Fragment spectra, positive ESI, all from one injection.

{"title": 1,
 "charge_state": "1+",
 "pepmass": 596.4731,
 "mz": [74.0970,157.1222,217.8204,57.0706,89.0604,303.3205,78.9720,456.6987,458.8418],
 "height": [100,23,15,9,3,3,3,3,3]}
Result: By mass alone: 74.0970 C4H12N+. Ranked ion formulas (unconfirmed): C31H66NO9+ (score 0.40, explains 39%). tR 11.1 min.

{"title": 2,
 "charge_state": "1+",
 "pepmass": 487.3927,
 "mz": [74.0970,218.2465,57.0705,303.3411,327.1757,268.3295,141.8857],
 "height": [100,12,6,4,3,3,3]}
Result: By mass alone: 74.0970 C4H12N+, 57.0705 C4H9+. Ranked ion formulas (unconfirmed): C27H55N2O3S+ (score 0.30, explains 54%). tR 11.1 min.

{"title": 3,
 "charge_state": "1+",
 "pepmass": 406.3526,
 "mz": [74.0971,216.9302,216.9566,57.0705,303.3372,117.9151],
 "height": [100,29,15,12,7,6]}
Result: By mass alone: 74.0971 C4H12N+. Ranked ion formulas (unconfirmed): C22H48NO5+ (score 0.37, explains 36%). tR 11.1 min.

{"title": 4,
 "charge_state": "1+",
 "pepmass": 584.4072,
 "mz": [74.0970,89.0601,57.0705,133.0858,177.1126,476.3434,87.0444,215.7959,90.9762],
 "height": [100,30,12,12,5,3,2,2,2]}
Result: By mass alone: 89.0601 C4H9O2+, 74.0970 C4H12N+, 57.0705 C4H9+. Possible markers: 89.0601 (polyethylene glycol unit). tR 11.1 min.

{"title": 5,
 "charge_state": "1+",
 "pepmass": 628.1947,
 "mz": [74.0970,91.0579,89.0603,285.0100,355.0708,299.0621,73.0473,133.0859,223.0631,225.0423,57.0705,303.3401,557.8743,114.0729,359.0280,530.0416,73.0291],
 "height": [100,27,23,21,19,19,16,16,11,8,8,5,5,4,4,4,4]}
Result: Reads as siloxane background ion. Confidence 0.95. tR 11.1 min.

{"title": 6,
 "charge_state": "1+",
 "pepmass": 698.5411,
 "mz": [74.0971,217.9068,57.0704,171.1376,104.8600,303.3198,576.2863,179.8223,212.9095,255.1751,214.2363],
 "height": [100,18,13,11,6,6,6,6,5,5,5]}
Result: By mass alone: 74.0971 C4H12N+, 57.0704 C4H9+. tR 11.2 min.

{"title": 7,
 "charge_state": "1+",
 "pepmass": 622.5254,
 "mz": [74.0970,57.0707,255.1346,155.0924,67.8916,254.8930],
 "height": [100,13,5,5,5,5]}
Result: By mass alone: 74.0970 C4H12N+. Ranked ion formulas (unconfirmed): C34H72NO8+ (score 0.47, explains 44%). tR 11.3 min.

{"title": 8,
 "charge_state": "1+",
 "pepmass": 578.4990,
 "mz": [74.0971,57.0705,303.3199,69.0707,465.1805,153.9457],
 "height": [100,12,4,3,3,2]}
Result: By mass alone: 74.0971 C4H12N+, 57.0705 C4H9+. Ranked ion formulas (unconfirmed): C32H68NO7+ (score 0.53, explains 67%). tR 11.3 min.

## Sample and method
Source given for the study: environmental samples
MS platform: Q Exactive HF
Preparation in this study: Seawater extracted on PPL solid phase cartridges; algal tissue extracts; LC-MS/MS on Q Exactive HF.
Setting: kelp forest site 1
Water position: Mid_water
Material: seawater dissolved organic matter
Extract: PPL solid phase extraction
Dataset: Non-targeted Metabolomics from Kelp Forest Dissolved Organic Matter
